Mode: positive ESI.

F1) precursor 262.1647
(70.065,32) [C4H8N+]
(71.910,4)
(81.070,19) [C6H9+]
(86.097,18) [C5H12N+]
(92.879,4)
(93.070,4) [C7H9+]
(95.086,5) [C7H11+]
(97.065,6) [C6H9O+]
(99.044,4)
(101.060,15) [C5H9O2+]
(101.063,4)
(111.081,5) [C7H11O+]
(116.071,100) [C5H10NO2+]
(120.081,74) [C8H10N+]
(123.081,10) [C8H11O+]
(124.906,4)
(129.055,8) [C6H9O3+]
(132.103,5) [C6H14NO2+]
(137.096,5) [C9H13O+]
(139.076,4) [C8H11O2+]
(163.112,7) [C11H15O+]
(164.921,6)
(167.107,17) [C10H15O2+]
(169.086,6) [C9H13O3+]
(179.107,8) [C11H15O2+]
(181.123,9) [C11H17O2+]
(183.138,11) [C11H19O2+]
(191.107,6) [C12H15O2+]
(197.118,18) [C11H17O3+]
(201.149,11) [C11H21O3+]
(209.117,32) [C12H17O3+]
(227.091,8)
(227.128,14) [C12H19O4+]
(245.128,9)
(245.139,24) [C12H21O5+]
(246.143,4)
Call: Best ion formula, uncertain: C12H24NO5+. RT = 138 s

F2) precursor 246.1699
(71.049,8) [C4H7O+]
(86.096,59)
(87.100,8)
(91.889,8)
(93.070,13) [C7H9+]
(95.049,41) [C6H7O+]
(95.085,7) [C7H11+]
(97.065,6) [C6H9O+]
(99.044,49) [C5H7O2+]
(101.060,9) [C5H9O2+]
(107.086,8) [C8H11+]
(109.065,22) [C7H9O+]
(124.087,100)
(131.086,6) [C10H11+]
(133.101,7) [C10H13+]
(135.080,7) [C9H11O+]
(147.092,9)
(151.112,30) [C10H15O+]
(153.091,44) [C9H13O2+]
(154.123,6) [C9H16NO+]
(167.107,6) [C10H15O2+]
(169.122,31) [C10H17O2+]
(172.133,22) [C9H18NO2+]
(184.134,6) [C10H18NO2+]
(193.086,7)
(193.123,14) [C12H17O2+]
(193.878,6)
(202.086,7)
(202.144,14) [C10H20NO3+]
(211.061,6)
(211.097,6)
(211.133,55) [C12H19O3+]
(212.136,9)
(224.927,21)
(228.159,5) [C12H22NO3+]
(229.143,6) [C12H21O4+]
Call: The ion is C12H24NO4+. RT = 139 s

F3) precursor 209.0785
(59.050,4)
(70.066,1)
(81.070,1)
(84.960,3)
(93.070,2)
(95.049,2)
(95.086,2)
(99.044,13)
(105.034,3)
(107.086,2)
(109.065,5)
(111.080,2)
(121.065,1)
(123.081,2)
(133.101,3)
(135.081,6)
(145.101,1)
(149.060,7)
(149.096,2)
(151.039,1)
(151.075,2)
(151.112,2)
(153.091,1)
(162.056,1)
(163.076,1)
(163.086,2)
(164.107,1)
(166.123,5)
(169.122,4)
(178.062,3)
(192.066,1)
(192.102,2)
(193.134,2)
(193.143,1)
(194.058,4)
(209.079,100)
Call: Low-mass fragments fit 153.091 C9H13O2+, 123.081 C8H11O+, 111.080 C7H11O+, 109.065 C7H9O+, 107.086 C8H11+, 99.044 C5H7O2+, 95.086 C7H11+, 95.049 C6H7O+, 93.070 C7H9+, 81.070 C6H9+, 70.066 C4H8N+, 59.050 C3H7O+. Formula: undetermined. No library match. RT = 133 s

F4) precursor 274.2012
(70.065,100) [C4H8N+]
(81.873,3)
(84.045,3)
(86.060,3)
(86.096,5) [C5H12N+]
(88.040,10) [C3H6NO2+]
(91.061,3)
(95.049,9) [C6H7O+]
(99.044,9) [C5H7O2+]
(100.879,3)
(101.060,6) [C5H9O2+]
(104.107,4) [C5H14NO+]
(105.071,3)
(109.065,4)
(111.081,5) [C7H11O+]
(115.037,5)
(126.056,4)
(131.175,3)
(152.934,4)
(153.091,13)
(163.076,3)
(210.150,4)
(211.133,10) [C12H19O3+]
(223.134,4)
(228.160,4) [C12H22NO3+]
(229.928,4)
(241.107,4)
(242.903,4)
(259.118,4)
(274.202,3) [precursor]
Call: Best ion formula, uncertain: C14H28NO4+. RT = 138 s

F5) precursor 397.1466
(64.064,4)
(70.065,6)
(72.081,4)
(84.081,4)
(86.096,9)
(91.888,5)
(117.022,5)
(129.102,7)
(136.075,4)
(167.070,100) [C9H11O3+]
(168.074,4)
(234.086,11) [C11H15NaO4+•]
(235.094,11) [C11H16NaO4+]
(302.994,5)
(313.108,8)
(345.134,5)
(361.166,4)
(377.102,5)
(389.394,4)
(397.147,62) [precursor]
Call: Tentatively Dihydrosyringin, COc1cc(CCCO)cc(OC)c1OC1OC(CO)C(O)C(O)C1O or a related isomer (C17H26O9, [M+Na]+). RT = 131 s.
Possible structures for C17H26O9 [M+Na]+ (probability): Dihydrosyringin, COc1cc(CCCO)cc(OC)c1OC1OC(CO)C(O)C(O)C1O: 0.43; something else: 0.57

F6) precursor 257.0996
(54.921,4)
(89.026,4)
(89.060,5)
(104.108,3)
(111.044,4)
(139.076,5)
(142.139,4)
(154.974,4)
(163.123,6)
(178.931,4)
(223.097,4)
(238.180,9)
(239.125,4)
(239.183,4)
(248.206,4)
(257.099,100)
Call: Best ion formula, uncertain: C10H18NaO6+. This ion alone may not settle the call. RT = 130 s

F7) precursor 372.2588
(70.065,2)
(72.081,3)
(84.081,2)
(86.097,3)
(87.044,3)
(89.060,100) [C4H9O2+]
(90.063,4)
(90.977,2)
(129.103,2)
(131.070,2)
(133.086,97) [C6H13O3+]
(134.089,7)
(139.039,1)
(165.055,2)
(177.112,29) [C8H17O4+]
(178.116,2)
(195.123,2)
(210.186,1)
(221.138,5)
(239.138,1)
(239.149,5) [C10H23O6+]
(283.175,7) [C12H27O7+]
(327.201,99) [C14H31O8+]
(328.205,18)
(329.207,1)
(334.077,1)
(372.259,11) [precursor]
Call: Likely formula C16H34O8 ([M+NH4]+, ion C16H38NO8+). Class: Organooxygen compounds. RT = 135 s.
Possible structures for C16H34O8 [M+NH4]+ (probability): CCOCCOCCOCCOCCOCCOCCOCCO: 0.30; CCC(O)COCCOCCOCCOCCOCCOCCO: 0.05; something else: 0.65

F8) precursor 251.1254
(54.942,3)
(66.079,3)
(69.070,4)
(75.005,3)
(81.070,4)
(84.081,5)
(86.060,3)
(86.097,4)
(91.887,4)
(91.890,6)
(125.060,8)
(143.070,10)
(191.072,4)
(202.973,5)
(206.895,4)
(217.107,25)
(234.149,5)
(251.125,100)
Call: Low-mass fragments fit 143.070 C7H11O3+, 125.060 C7H9O2+, 86.097 C5H12N+, 86.060 C4H8NO+, 84.081 C5H10N+, 81.070 C6H9+, 69.070 C5H9+. Often a marker: 86.097 (leucine or isoleucine immonium), 84.081 (lysine or pipecolate immonium); isomers are possible. Formula: undetermined. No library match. RT = 133 s

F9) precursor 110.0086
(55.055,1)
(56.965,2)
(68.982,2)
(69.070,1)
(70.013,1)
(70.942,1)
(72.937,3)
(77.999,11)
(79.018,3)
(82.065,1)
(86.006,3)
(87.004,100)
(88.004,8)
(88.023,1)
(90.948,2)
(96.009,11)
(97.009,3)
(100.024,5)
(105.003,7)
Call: Likely magnesium adduct ion: MgC3H4NO2+. RT = 134 s

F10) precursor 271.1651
(58.066,37) [C3H8N+]
(59.050,4) [C3H7O+]
(74.926,3)
(81.034,4) [C5H5O+]
(81.070,6) [C6H9+]
(81.989,4)
(84.081,6) [C5H10N+]
(84.960,8)
(91.888,5)
(94.065,4) [C6H8N+]
(95.049,7) [C6H7O+]
(100.076,4) [C5H10NO+]
(100.877,3)
(103.075,4) [C5H11O2+]
(105.077,3)
(107.086,4) [C8H11+]
(112.112,7) [C7H14N+]
(123.117,8) [C9H15+]
(136.076,6) [C8H10NO+]
(140.144,7) [C9H18N+]
(154.123,7) [C9H16NO+]
(155.960,4)
(192.911,7)
(202.028,4)
(214.144,8) [C11H20NO3+]
(220.906,4)
(236.164,18)
(248.900,7)
(254.175,19)
(258.045,4)
(271.165,100) [precursor]
Call: Best ion formula, uncertain: C13H23N2O4+. This scan alone may not settle the call. RT = 131 s

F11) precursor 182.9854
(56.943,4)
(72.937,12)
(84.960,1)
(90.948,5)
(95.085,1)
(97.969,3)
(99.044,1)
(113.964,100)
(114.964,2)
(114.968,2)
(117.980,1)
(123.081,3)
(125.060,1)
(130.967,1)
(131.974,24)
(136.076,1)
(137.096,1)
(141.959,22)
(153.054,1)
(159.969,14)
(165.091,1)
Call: Reads as inorganic or metal-containing ion. RT = 129 s

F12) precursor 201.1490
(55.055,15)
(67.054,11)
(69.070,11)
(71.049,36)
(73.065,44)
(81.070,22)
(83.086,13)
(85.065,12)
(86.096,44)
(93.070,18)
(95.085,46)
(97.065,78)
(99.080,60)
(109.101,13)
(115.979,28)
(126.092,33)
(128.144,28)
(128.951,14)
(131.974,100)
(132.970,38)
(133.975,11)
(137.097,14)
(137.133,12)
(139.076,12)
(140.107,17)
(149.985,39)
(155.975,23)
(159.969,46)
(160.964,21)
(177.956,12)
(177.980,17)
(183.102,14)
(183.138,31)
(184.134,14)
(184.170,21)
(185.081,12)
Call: Mass differences fit H2O to 183.138, CH2O2 + H2O to 137.133. Low-mass fragments fit 140.107 C8H14NO+, 137.133 C10H17+, 128.144 C8H18N+, 126.092 C7H12NO+, 109.101 C8H13+, 99.080 C6H11O+, 97.065 C6H9O+, 95.085 C7H11+, 85.065 C5H9O+, 83.086 C6H11+, 81.070 C6H9+, 73.065 C4H9O+, 71.049 C4H7O+, 69.070 C5H9+, 67.054 C5H7+, 55.055 C4H7+. Formula: undetermined. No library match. RT = 137 s

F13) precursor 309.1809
(55.055,8) [C4H7+]
(56.050,1)
(59.050,1)
(70.065,2) [C4H8N+]
(81.034,1)
(83.049,2) [C5H7O+]
(84.081,1)
(101.060,9) [C5H9O2+]
(109.076,2) [C6H9N2+]
(114.055,1)
(116.071,1)
(120.081,1)
(142.050,1)
(147.092,3) [C9H11N2+]
(187.775,1)
(193.098,3) [C10H13N2O2+]
(194.118,1)
(209.129,31) [C11H17N2O2+]
(210.132,4)
(211.108,3) [C10H15N2O3+]
(225.076,1)
(293.149,2) [C15H21N2O4+]
(309.181,100) [precursor]
Call: Likely formula C16H24N2O4 ([M+H]+, ion C16H25N2O4+). This scan alone may not settle the call. RT = 137 s

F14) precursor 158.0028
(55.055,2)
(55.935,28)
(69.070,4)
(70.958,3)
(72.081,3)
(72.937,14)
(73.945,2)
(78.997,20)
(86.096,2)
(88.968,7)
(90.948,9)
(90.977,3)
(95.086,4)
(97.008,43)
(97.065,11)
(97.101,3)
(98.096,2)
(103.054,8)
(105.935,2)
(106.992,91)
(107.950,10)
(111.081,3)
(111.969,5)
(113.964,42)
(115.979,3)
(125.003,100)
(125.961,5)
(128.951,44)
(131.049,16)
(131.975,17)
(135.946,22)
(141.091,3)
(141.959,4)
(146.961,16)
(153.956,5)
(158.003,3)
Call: Likely iron adduct ion: FeC5H10O2+. This scan alone may not settle the call. RT = 140 s

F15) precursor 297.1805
(55.055,1)
(80.050,10) [C5H6N+]
(81.053,1)
(84.081,2)
(94.065,1)
(101.060,7) [C5H9O2+]
(103.039,1)
(118.086,1)
(150.091,2)
(155.032,1)
(168.065,1)
(180.102,100) [C10H14NO2+]
(181.105,12)
(297.181,18) [precursor]
Call: Best ion formula, uncertain: C15H25N2O4+. This ion alone may not settle the call. RT = 139 s

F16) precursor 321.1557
(55.055,3) [C4H7+]
(63.001,2)
(70.065,4) [C4H8N+]
(86.060,4) [C4H8NO+]
(86.096,7) [C5H12N+]
(97.065,3) [C6H9O+]
(101.060,4) [C5H9O2+]
(116.071,5) [C5H10NO2+]
(120.040,3)
(120.081,4) [C8H10N+]
(135.117,12) [C10H15+]
(141.091,3) [C8H13O2+]
(152.107,4) [C9H14NO+]
(164.107,4) [C10H14NO+]
(168.065,3) [C8H10NO3+]
(178.122,4) [C11H16NO+]
(181.097,5) [C9H13N2O2+]
(203.093,27) [C10H11N4O+]
(208.912,3)
(220.170,24)
(221.104,18) [C10H13N4O2+]
(279.898,3)
(282.117,3)
(303.146,6) [C15H19N4O3+]
(316.721,3)
(321.156,100) [precursor]
Call: Best ion formula, uncertain: C15H21N4O4+. RT = 131 s

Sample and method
Organism or sample type: Homo sapiens
Acquired on: Q Exactive
This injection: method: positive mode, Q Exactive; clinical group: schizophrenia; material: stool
Title: Schizophrenia and aging study
Tags: Metabolomics, Stool, LC/MS
